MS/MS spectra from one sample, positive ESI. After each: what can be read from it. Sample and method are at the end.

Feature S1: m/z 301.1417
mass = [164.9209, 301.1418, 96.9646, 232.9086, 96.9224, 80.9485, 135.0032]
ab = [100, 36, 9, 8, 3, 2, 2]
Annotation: Ion formula C16H22NaO4+; adduct and structure open. This ion alone may not settle the call. Much of the strong signal is not assigned to this ion. Retention 15.5 min. Energy setting: 27.5.

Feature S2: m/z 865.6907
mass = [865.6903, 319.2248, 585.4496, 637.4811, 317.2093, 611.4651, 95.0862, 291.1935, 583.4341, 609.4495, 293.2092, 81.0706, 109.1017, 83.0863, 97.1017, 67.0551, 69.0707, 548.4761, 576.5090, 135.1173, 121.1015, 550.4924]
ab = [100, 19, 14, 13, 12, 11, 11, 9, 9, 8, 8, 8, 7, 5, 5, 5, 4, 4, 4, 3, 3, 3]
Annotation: Best ion formula, uncertain: C53H94NaO7+. Retention 15.5 min. Energy setting: 27.5.
Annotated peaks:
  67.0551 C5H7+
  69.0707 C5H9+
  81.0706 C6H9+
  83.0863 C6H11+
  95.0862 C7H11+
  97.1017 C7H13+
  109.1017 C8H13+
  291.1935 C16H28NaO3+
  293.2092 C16H30NaO3+
  317.2093 C18H30NaO3+
  319.2248 C18H32NaO3+
  583.4341 C35H60NaO5+
  585.4496 C35H62NaO5+
  637.4811 C39H66NaO5+
  865.6903 C53H94NaO7+ (precursor)

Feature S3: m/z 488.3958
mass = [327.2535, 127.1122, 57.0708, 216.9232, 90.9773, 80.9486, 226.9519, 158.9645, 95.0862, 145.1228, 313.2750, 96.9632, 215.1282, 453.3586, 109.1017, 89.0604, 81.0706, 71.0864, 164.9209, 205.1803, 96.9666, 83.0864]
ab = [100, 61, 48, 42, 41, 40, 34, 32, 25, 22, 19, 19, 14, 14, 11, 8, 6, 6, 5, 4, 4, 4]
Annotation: Best ion formula, uncertain: C27H54NO6+. Retention 15.5 min. Energy setting: 27.5.
Annotated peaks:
  57.0708 C4H9+
  71.0864 C5H11+
  81.0706 C6H9+
  83.0864 C6H11+
  95.0862 C7H11+
  109.1017 C8H13+
  127.1122 C8H15O+
  145.1228 C8H17O2+
  205.1803 C11H25O3+
  215.1282 C11H19O4+
  313.2750 C19H37O3+ (C8H17NO3 lost)
  327.2535 C19H35O4+ (C8H19NO2 lost)
  453.3586 C27H49O5+ (H2O + NH3 lost)

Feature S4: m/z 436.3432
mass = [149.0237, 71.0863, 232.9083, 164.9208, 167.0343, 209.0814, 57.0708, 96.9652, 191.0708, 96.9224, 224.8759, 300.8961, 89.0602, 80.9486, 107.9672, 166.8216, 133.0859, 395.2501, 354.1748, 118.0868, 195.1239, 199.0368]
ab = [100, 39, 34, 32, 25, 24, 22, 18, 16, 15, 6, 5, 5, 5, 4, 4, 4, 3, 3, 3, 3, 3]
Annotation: Tentatively Diisononyl phthalate, CC(C)CCCCCCOC(=O)c1ccccc1C(=O)OCCCCCCC(C)C or a related isomer (C26H42O4, [M+NH4]+). Likely class: Benzene and substituted derivatives. Estimated probability 0.67. Retention 15.5 min. Energy setting: 27.5.
Possible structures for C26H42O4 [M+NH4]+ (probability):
  27% Diisononyl phthalate, CC(C)CCCCCCOC(=O)c1ccccc1C(=O)OCCCCCCC(C)C
  3% 3-O-pentadecyl 1-O-propyl benzene-1,3-dicarboxylate, CCCCCCCCCCCCCCCOC(=O)c1cccc(C(=O)OCCC)c1
  3% Dinonyl phthalate, CCCCCCCCCOC(=O)c1ccccc1C(=O)OCCCCCCCCC
  3% Octyl decyl phthalate, CCCCCCCCCCOC(=O)c1ccccc1C(=O)OCCCCCCCC
  64% not listed
Annotated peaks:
  57.0708 C4H9+
  71.0863 C5H11+
  149.0237 C8H5O3+
  167.0343 C8H7O4+
  191.0708 C11H11O3+
  209.0814 C11H13O4+

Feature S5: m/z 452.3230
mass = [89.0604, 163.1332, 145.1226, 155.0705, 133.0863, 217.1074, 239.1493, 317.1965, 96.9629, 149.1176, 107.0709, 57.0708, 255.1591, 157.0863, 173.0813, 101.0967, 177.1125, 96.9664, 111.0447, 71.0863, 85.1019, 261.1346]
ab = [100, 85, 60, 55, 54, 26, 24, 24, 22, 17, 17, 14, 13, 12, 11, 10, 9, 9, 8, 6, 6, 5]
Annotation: [M+NH4]+ of C22H42O8, probably Bis[2-(2-butoxyethoxy)ethyl] hexandioate, CCCCOCCOCCOC(=O)CCCCC(=O)OCCOCCOCCCC. Estimated probability 0.72. Retention 15.5 min. Energy setting: 27.5.
Possible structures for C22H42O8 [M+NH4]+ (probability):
  72% Bis[2-(2-butoxyethoxy)ethyl] hexandioate, CCCCOCCOCCOC(=O)CCCCC(=O)OCCOCCOCCCC
  28% not listed
Annotated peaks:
  57.0708 C4H9+
  71.0863 C5H11+
  85.1019 C6H13+
  89.0604 C4H9O2+
  101.0967 C6H13O+
  107.0709 C4H11O3+
  111.0447 C6H7O2+
  133.0863 C6H13O3+
  145.1226 C8H17O2+
  155.0705 C8H11O3+
  157.0863 C8H13O3+
  163.1332 C8H19O3+
  173.0813 C8H13O4+
  177.1125 C8H17O4+
  217.1074 C10H17O5+
  239.1493 C10H23O6+

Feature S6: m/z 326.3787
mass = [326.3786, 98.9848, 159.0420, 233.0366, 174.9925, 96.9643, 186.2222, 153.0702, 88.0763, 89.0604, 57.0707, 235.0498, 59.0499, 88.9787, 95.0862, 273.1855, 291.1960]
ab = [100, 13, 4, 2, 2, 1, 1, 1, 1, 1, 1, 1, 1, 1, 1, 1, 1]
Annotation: Best ion formula, uncertain: C22H48N+. Retention 15.4 min. Energy setting: 27.5.

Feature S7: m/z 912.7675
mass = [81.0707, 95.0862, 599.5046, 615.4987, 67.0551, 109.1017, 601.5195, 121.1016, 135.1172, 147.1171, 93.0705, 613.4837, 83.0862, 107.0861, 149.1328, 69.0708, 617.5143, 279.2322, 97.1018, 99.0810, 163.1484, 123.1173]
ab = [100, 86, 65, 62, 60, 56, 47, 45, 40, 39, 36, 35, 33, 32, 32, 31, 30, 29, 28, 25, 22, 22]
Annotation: Best ion formula, uncertain: C57H102NO7+. Retention 15.5 min. Energy setting: 27.5.
Annotated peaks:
  67.0551 C5H7+
  69.0708 C5H9+
  81.0707 C6H9+
  83.0862 C6H11+
  93.0705 C7H9+
  95.0862 C7H11+
  97.1018 C7H13+
  99.0810 C6H11O+
  107.0861 C8H11+
  109.1017 C8H13+
  147.1171 C11H15+
  163.1484 C12H19+
  279.2322 C18H31O2+
  599.5046 C39H67O4+
  613.4837 C39H65O5+

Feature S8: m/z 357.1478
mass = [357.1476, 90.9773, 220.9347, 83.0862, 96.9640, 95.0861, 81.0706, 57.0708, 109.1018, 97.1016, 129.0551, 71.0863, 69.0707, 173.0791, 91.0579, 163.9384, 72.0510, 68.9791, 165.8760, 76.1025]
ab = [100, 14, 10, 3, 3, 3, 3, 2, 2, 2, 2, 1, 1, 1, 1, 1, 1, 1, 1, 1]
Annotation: Fragments with one fitting formula: 129.0551 C6H9O3+, 109.1018 C8H13+, 97.1016 C7H13+, 95.0861 C7H11+, 83.0862 C6H11+, 81.0706 C6H9+, 71.0863 C5H11+, 69.0707 C5H9+. Formula: undetermined. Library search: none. Retention 15.6 min. Energy setting: 27.5.

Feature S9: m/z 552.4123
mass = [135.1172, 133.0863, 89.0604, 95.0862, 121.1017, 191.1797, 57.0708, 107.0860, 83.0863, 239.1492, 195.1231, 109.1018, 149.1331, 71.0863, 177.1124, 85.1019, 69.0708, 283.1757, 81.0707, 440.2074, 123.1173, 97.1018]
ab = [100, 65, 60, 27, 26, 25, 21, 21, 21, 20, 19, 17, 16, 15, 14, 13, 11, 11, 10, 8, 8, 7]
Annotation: Best ion formula, uncertain: C28H58NO9+. Estimated probability 0.64. Retention 15.6 min. Energy setting: 27.5.
Annotated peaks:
  57.0708 C4H9+
  69.0708 C5H9+
  71.0863 C5H11+
  81.0707 C6H9+
  83.0863 C6H11+
  85.1019 C6H13+
  89.0604 C4H9O2+
  95.0862 C7H11+
  97.1018 C7H13+
  107.0860 C8H11+
  109.1018 C8H13+
  133.0863 C6H13O3+
  177.1124 C8H17O4+
  191.1797 C14H23+
  195.1231 C8H19O5+
  239.1492 C10H23O6+
  283.1757 C12H27O7+

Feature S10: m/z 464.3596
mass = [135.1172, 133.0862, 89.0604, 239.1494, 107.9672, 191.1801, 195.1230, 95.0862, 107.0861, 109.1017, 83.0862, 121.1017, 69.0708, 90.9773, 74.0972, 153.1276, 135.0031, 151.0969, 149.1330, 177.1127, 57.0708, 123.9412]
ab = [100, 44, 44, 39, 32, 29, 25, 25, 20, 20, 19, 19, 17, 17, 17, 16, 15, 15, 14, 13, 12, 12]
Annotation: Best ion formula, uncertain: C24H50NO7+. This spectrum alone may not be enough to confirm it. Estimated probability 0.81. Retention 15.4 min. Energy setting: 27.5.
Possible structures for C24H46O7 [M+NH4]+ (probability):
  48% Tetraethylene glycol di(2-ethylhexanoate), CCCCC(CC)C(=O)OCCOCCOCCOCCOC(=O)C(CC)CCCC
  3% 2-[2-[2-(2-octanoyloxyethoxy)ethoxy]ethoxy]ethyl octanoate, CCCCCCCC(=O)OCCOCCOCCOCCOC(=O)CCCCCCC
  49% not listed
Annotated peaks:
  57.0708 C4H9+
  69.0708 C5H9+
  83.0862 C6H11+
  95.0862 C7H11+
  107.0861 C8H11+
  109.1017 C8H13+
  151.0969 C6H15O4+
  153.1276 C10H17O+
  191.1801 C14H23+
  195.1230 C8H19O5+
  239.1494 C10H23O6+

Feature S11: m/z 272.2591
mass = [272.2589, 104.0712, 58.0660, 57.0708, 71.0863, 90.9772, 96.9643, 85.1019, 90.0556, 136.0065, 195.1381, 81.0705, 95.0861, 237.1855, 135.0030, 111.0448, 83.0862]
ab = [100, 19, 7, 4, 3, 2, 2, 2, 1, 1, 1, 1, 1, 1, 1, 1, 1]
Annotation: Likely 2-(Dodecyldimethylammonio)acetate, CCCCCCCCCCCC[N+](C)(C)CC(=O)[O-] or a close isomer (C16H33NO2, [M+H]+). Likely class: Carboxylic acids and derivatives. Estimated probability 0.70. Retention 15.7 min. Energy setting: 27.5.
Possible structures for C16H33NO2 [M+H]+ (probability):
  70% 2-(Dodecyldimethylammonio)acetate, CCCCCCCCCCCC[N+](C)(C)CC(=O)[O-]
  30% not listed
Annotated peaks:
  57.0708 C4H9+
  58.0660 C3H8N+
  71.0863 C5H11+
  81.0705 C6H9+ (C10H25NO2 lost)
  85.1019 C6H13+ (C10H21NO2 lost)
  90.0556 C3H8NO2+ (C13H26 lost)
  104.0712 C4H10NO2+ (C12H24 lost)
  272.2589 C16H34NO2+ (precursor)

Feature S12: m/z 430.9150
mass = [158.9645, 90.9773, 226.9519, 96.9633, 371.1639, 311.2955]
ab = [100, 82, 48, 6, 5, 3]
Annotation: Probably not a sample metabolite as such: salt cluster ion, C6H6O12Na7+. Estimated probability 0.84. Retention 15.7 min. Energy setting: 27.5.

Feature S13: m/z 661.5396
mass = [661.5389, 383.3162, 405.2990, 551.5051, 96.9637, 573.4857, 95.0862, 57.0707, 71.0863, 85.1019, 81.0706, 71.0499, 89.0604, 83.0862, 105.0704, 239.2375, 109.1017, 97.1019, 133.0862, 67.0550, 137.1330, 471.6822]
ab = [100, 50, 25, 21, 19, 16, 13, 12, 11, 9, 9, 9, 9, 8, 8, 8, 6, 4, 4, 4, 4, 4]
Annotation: Likely formula C39H74O6 ([M+Na]+, ion C39H74NaO6+). Estimated probability 0.97. Retention 15.6 min. Energy setting: 27.5.
Annotated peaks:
  57.0707 C4H9+
  67.0550 C5H7+
  71.0499 C4H7O+
  71.0863 C5H11+
  81.0706 C6H9+
  83.0862 C6H11+
  85.1019 C6H13+
  95.0862 C7H11+
  97.1019 C7H13+
  105.0704 C8H9+
  109.1017 C8H13+
  137.1330 C10H17+
  239.2375 C16H31O+
  405.2990 C23H42NaO4+
  661.5389 C39H74NaO6+ (precursor)

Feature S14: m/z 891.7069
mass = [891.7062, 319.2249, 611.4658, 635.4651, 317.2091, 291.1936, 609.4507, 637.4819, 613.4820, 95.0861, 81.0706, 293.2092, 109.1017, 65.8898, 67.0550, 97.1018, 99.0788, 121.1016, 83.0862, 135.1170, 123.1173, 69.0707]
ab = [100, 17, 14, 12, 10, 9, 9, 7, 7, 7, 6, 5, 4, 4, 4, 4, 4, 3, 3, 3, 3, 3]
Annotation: Best ion formula, uncertain: C55H96NaO7+. Retention 15.5 min. Energy setting: 27.5.
Annotated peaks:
  67.0550 C5H7+
  69.0707 C5H9+
  81.0706 C6H9+
  83.0862 C6H11+
  95.0861 C7H11+
  97.1018 C7H13+
  109.1017 C8H13+
  291.1936 C16H28NaO3+
  293.2092 C16H30NaO3+
  319.2249 C18H32NaO3+
  609.4507 C37H62NaO5+
  611.4658 C37H64NaO5+
  613.4820 C37H66NaO5+
  637.4819 C39H66NaO5+
  891.7062 C55H96NaO7+ (precursor)

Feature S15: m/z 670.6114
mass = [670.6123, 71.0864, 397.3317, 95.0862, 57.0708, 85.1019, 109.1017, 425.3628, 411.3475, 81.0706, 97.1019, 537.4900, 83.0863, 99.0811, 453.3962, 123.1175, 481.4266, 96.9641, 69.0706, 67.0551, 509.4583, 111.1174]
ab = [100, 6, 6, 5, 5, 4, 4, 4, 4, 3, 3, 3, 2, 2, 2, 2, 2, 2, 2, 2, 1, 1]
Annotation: Tentatively the lipid Cer 42:2;O2 (C42H81NO3, [M+Na]+). This ion alone may not settle the call. Estimated probability 0.54. Retention 15.6 min. Energy setting: 27.5.
Annotated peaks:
  57.0708 C4H9+
  67.0551 C5H7+
  69.0706 C5H9+
  71.0864 C5H11+
  81.0706 C6H9+
  83.0863 C6H11+
  85.1019 C6H13+
  95.0862 C7H11+
  97.1019 C7H13+
  99.0811 C6H11O+
  109.1017 C8H13+
  111.1174 C8H15+
  670.6123 C42H81NNaO3+ (precursor)

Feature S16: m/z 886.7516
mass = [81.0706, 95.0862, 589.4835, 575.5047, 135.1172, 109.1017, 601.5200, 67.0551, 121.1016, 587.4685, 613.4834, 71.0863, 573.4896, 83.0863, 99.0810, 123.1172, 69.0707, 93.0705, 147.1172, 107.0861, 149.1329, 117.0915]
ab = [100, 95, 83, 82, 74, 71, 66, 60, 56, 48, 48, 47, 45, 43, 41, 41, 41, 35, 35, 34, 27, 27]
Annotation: Best ion formula, uncertain: C55H100NO7+. Retention 15.6 min. Energy setting: 27.5.
Annotated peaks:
  67.0551 C5H7+
  69.0707 C5H9+
  71.0863 C5H11+
  81.0706 C6H9+
  83.0863 C6H11+
  93.0705 C7H9+
  95.0862 C7H11+
  99.0810 C6H11O+
  107.0861 C8H11+
  109.1017 C8H13+
  117.0915 C6H13O2+
  147.1172 C11H15+
  573.4896 C37H65O4+
  575.5047 C37H67O4+
  587.4685 C37H63O5+
  589.4835 C37H65O5+
  601.5200 C39H69O4+
  613.4834 C39H65O5+

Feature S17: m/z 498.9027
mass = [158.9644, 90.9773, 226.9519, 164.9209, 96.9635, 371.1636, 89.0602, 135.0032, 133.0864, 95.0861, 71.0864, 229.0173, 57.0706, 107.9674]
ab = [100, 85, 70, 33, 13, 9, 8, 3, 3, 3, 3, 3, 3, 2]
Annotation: Reads as inorganic or metal-containing ion. Estimated probability 0.80. Retention 15.6 min. Energy setting: 27.5.

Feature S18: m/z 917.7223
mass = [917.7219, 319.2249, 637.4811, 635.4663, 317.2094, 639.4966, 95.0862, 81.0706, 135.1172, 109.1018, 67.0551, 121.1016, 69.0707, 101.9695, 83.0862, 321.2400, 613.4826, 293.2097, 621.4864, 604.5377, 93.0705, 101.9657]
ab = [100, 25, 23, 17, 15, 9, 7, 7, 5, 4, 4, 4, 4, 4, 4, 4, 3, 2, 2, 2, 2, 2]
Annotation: Best ion formula, uncertain: C57H98NaO7+. Retention 15.5 min. Energy setting: 27.5.
Annotated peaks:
  67.0551 C5H7+
  69.0707 C5H9+
  81.0706 C6H9+
  83.0862 C6H11+
  93.0705 C7H9+
  95.0862 C7H11+
  109.1018 C8H13+
  293.2097 C16H30NaO3+
  317.2094 C18H30NaO3+
  319.2249 C18H32NaO3+
  613.4826 C37H66NaO5+
  621.4864 C39H66NaO4+
  635.4663 C39H64NaO5+
  637.4811 C39H66NaO5+
  917.7219 C57H98NaO7+ (precursor)

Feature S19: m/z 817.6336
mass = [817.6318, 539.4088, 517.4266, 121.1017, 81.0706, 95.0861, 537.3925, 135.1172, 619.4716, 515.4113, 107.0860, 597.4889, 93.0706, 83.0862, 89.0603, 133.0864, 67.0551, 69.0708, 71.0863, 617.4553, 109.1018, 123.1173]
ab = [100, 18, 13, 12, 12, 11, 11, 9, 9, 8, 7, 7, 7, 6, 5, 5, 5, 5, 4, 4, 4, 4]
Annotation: Best ion formula, uncertain: C51H86NaO6+. Retention 15.7 min. Energy setting: 27.5.
Annotated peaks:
  67.0551 C5H7+
  69.0708 C5H9+
  71.0863 C5H11+
  81.0706 C6H9+
  83.0862 C6H11+
  93.0706 C7H9+
  95.0861 C7H11+
  107.0860 C8H11+
  109.1018 C8H13+
  537.3925 C33H54NaO4+
  539.4088 C33H56NaO4+
  617.4553 C39H62NaO4+
  619.4716 C39H64NaO4+ (C12H22O2 lost)
  817.6318 C51H86NaO6+ (precursor)

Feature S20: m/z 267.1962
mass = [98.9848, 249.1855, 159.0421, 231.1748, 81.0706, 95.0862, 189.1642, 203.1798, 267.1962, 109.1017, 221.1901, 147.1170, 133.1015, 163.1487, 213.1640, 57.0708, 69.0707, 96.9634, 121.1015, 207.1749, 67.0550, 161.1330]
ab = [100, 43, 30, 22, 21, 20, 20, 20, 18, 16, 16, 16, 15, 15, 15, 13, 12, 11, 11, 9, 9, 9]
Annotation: Ion formula C16H27O3+; adduct and structure open. Estimated probability 0.96. Retention 15.6 min. Energy setting: 27.5.
Annotated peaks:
  57.0708 C4H9+
  67.0550 C5H7+
  69.0707 C5H9+ (C11H18O3 lost)
  81.0706 C6H9+ (C10H18O3 lost)
  95.0862 C7H11+ (C9H16O3 lost)
  109.1017 C8H13+ (C8H14O3 lost)
  133.1015 C10H13+ (C6H14O3 lost)
  147.1170 C11H15+ (C5H12O3 lost)
  161.1330 C12H17+ (C4H10O3 lost)
  163.1487 C12H19+ (C4H8O3 lost)
  189.1642 C14H21+ (C2H6O3 lost)
  203.1798 C15H23+ (CH2O2 + H2O lost)
  207.1749 C14H23O+ (C2H4O2 lost)
  213.1640 C16H21+ (3 H2O lost)
  231.1748 C16H23O+ (2 H2O lost)
  249.1855 C16H25O2+ (H2O lost)
  267.1962 C16H27O3+ (precursor)

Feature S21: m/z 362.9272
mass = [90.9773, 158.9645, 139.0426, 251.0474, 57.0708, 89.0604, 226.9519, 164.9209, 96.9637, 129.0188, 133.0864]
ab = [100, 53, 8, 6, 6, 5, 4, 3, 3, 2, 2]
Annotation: Probably not a sample metabolite as such: salt cluster ion, C5H5O10Na6+. Estimated probability 0.94. Retention 15.6 min. Energy setting: 27.5.

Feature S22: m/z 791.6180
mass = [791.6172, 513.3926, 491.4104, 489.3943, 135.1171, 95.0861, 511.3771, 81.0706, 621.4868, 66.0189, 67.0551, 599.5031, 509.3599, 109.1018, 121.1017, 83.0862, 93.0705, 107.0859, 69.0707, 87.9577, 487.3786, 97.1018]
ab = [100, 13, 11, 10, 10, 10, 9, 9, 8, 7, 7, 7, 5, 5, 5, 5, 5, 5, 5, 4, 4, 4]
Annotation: Best ion formula, uncertain: C49H84NaO6+. Retention 15.6 min. Energy setting: 27.5.
Annotated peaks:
  67.0551 C5H7+
  69.0707 C5H9+
  81.0706 C6H9+
  83.0862 C6H11+
  93.0705 C7H9+
  95.0861 C7H11+
  97.1018 C7H13+
  107.0859 C8H11+
  109.1018 C8H13+
  487.3786 C29H52NaO4+
  489.3943 C29H54NaO4+
  511.3771 C31H52NaO4+
  513.3926 C31H54NaO4+
  599.5031 C37H68NaO4+ (C12H16O2 lost)
  621.4868 C39H66NaO4+ (C10H18O2 lost)
  791.6172 C49H84NaO6+ (precursor)

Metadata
Organism or sample type: Homo sapiens
Acquired on: Thermo Q Exactive Orbitrap
Extract: hexane phase (neutral lipids)
Clinical group: healthy
Material: adipose tissue
Sample metadata: chromatography: Reversed phase; Thermo Accucore C18 (150 x 2.1mm,2.6um); sample source: Gluteal WAT
Project: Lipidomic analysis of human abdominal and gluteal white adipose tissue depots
